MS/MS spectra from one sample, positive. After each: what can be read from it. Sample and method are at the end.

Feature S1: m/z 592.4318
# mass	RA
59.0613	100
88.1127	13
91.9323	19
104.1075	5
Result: Low-mass fragments fit 104.1075 C5H14NO+, 88.1127 C5H14N+, 59.0613 C2H7N2+. RT = 462 s

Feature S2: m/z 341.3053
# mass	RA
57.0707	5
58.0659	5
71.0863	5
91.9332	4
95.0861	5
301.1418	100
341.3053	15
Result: Composition C21H41O3+; not identified further. May be an in-source fragment. Some main peaks are unassigned, so the spectrum may be mixed. RT = 460 s

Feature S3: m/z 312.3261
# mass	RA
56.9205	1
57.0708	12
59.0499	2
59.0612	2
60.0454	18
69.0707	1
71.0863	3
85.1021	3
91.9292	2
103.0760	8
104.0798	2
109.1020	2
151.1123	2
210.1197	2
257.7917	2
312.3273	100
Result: Tentatively N-octadecylacetamide, CCCCCCCCCCCCCCCCCCNC(C)=O or a related isomer (C20H41NO, [M+H]+). RT = 460 s.
Peak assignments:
  57.0708 C4H9+
  59.0499 C3H7O+
  60.0454 C2H6NO+
  69.0707 C5H9+
  71.0863 C5H11+
  85.1021 C6H13+
  109.1020 C8H13+
  312.3273 C20H42NO+ precursor
Candidates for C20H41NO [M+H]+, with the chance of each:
  0.39 N-octadecylacetamide, CCCCCCCCCCCCCCCCCCNC(C)=O
  0.61 none of these

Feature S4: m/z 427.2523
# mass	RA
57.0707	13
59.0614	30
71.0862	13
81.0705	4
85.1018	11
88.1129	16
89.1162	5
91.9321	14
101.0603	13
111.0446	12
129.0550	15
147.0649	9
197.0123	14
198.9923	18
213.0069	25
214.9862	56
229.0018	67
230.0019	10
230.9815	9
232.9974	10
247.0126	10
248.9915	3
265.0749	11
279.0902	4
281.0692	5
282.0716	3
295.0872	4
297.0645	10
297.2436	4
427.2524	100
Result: Low-mass fragments fit 88.1129 C5H14N+, 85.1018 C6H13+, 81.0705 C6H9+, 71.0862 C5H11+, 59.0614 C2H7N2+, 57.0707 C4H9+. RT = 472 s

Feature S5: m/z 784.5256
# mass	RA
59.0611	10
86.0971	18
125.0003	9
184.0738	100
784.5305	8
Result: Low-mass fragments fit 86.0971 C5H12N+, 59.0611 C2H7N2+. RT = 473 s

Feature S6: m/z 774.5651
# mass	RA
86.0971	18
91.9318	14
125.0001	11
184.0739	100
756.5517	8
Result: Likely formula C42H80NO9P ([M+H]+, ion C42H81NO9P+). Likely class: Glycerophospholipids. RT = 469 s.
Peak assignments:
  86.0971 C5H12N+
  125.0001 C2H6O4P+

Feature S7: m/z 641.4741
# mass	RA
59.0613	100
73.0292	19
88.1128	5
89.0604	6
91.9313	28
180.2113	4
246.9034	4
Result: Low-mass fragments fit 89.0604 C4H9O2+, 73.0292 C3H5O2+, 59.0613 C2H7N2+. RT = 473 s

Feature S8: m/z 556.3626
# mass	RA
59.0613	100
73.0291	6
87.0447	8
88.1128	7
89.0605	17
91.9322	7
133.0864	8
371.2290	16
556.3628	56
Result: Ion formula probably C33H50NO6+. The call may need more than this one scan. Some main peaks are unassigned, so the spectrum may be mixed. RT = 464 s

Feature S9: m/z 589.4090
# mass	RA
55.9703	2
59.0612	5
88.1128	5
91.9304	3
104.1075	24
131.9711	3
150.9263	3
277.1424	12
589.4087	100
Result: Ion formula probably C33H58NaO7+. This ion alone may not settle the call. RT = 467 s

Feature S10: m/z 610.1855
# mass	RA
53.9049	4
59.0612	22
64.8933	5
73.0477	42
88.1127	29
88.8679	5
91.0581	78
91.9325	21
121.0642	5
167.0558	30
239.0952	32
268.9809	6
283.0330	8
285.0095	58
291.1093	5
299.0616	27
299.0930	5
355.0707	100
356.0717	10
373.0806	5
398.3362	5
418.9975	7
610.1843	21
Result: Reads as siloxane background ion. RT = 469 s

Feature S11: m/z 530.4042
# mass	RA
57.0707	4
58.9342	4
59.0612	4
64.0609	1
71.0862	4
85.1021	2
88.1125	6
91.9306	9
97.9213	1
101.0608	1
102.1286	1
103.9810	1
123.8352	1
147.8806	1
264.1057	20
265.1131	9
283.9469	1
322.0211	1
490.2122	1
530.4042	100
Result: Low-mass fragments fit 101.0608 C5H9O2+, 88.1125 C5H14N+, 85.1021 C6H13+, 71.0862 C5H11+, 59.0612 C2H7N2+, 57.0707 C4H9+. RT = 466 s

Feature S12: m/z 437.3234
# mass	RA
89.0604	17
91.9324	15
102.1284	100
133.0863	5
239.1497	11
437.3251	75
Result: Low-mass fragments fit 102.1284 C6H16N+, 89.0604 C4H9O2+. Tentative formulas, best first: C21H45N2O7+ (71% of fragment height). RT = 459 s

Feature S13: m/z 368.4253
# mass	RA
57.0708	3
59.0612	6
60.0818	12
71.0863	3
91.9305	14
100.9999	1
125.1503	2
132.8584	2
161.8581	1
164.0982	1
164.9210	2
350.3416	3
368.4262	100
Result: Ion formula probably C25H54N+. RT = 462 s

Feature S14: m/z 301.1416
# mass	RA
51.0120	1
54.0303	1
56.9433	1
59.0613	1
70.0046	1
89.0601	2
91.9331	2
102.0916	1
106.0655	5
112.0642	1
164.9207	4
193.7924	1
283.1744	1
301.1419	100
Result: Low-mass fragments fit 106.0655 C7H8N+, 89.0601 C4H9O2+, 59.0613 C2H7N2+. RT = 463 s

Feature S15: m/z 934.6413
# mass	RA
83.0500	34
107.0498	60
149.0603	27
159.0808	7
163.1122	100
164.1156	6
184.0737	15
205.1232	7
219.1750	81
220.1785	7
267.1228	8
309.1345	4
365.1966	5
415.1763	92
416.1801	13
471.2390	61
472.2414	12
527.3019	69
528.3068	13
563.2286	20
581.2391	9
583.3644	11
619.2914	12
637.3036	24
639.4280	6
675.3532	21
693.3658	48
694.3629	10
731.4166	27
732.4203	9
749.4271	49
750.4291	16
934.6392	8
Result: Likely CC(C)(C)c1cc(CCC(=O)OCC(CO)(COC(=O)CCc2cc(C(C)(C)C)c(O)c(C(C)(C)C)c2)COC(=O)CCc2cc(C(C)(C)C)c(O)c(C(C)(C)C)c2)cc(C(C)(C)C)c1O (C56H84O10, [M+NH4]+). RT = 461 s.
Peak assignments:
  83.0500 C5H7O+
  107.0498 C7H7O+ hydroxybenzyl
  149.0603 C9H9O2+
  159.0808 C11H11O+
  163.1122 C11H15O+
  205.1232 C13H17O2+
  219.1750 C15H23O+ (*Cc1cc(C(C)(C)C)c(O)c(C(C)(C)C)c1)
  267.1228 C14H19O5+
  309.1345 C16H21O6+
  365.1966 C20H29O6+
  415.1763 C23H27O7+
  471.2390 C27H35O7+
  527.3019 C31H43O7+
  581.2391 C32H37O10+
  583.3644 C35H51O7+
  637.3036 C36H45O10+
  639.4280 C39H59O7+
  693.3658 C40H53O10+
  694.3629 C39H52NO10+
  749.4271 C44H61O10+
  934.6392 C56H88NO10+ precursor
Candidates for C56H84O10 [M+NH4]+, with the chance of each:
  0.75 CC(C)(C)c1cc(CCC(=O)OCC(CO)(COC(=O)CCc2cc(C(C)(C)C)c(O)c(C(C)(C)C)c2)COC(=O)CCc2cc(C(C)(C)C)c(O)c(C(C)(C)C)c2)cc(C(C)(C)C)c1O
  0.25 none of these

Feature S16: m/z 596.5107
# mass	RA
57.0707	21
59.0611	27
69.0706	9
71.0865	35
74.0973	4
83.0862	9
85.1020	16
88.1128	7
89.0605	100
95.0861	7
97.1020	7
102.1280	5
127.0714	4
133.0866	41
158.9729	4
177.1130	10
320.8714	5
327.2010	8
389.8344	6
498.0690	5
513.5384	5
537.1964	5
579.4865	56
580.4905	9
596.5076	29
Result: Tentatively CCCCCCCCCCCCCCCCCCOCCOCCOCCOCCOCCOCCOCCO or a related isomer (C32H66O8, [M+NH4]+). Likely class: Organooxygen compounds. RT = 464 s.
Peak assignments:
  57.0707 C4H9+
  69.0706 C5H9+
  71.0865 C5H11+
  83.0862 C6H11+
  85.1020 C6H13+
  95.0861 C7H11+
  97.1020 C7H13+
  579.4865 C32H67O8+
  596.5076 C32H70NO8+ precursor
Candidates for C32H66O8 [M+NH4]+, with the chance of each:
  0.59 CCCCCCCCCCCCCCCCCCOCCOCCOCCOCCOCCOCCOCCO
  0.41 none of these

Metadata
Source: Homo sapiens
Mass spectrometer: Q-Exactive
Preparation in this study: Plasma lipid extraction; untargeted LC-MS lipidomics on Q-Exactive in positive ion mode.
Material: plasma
Clinical group: normal control
Method: positive mode LC-MS, Q-Exactive
Study: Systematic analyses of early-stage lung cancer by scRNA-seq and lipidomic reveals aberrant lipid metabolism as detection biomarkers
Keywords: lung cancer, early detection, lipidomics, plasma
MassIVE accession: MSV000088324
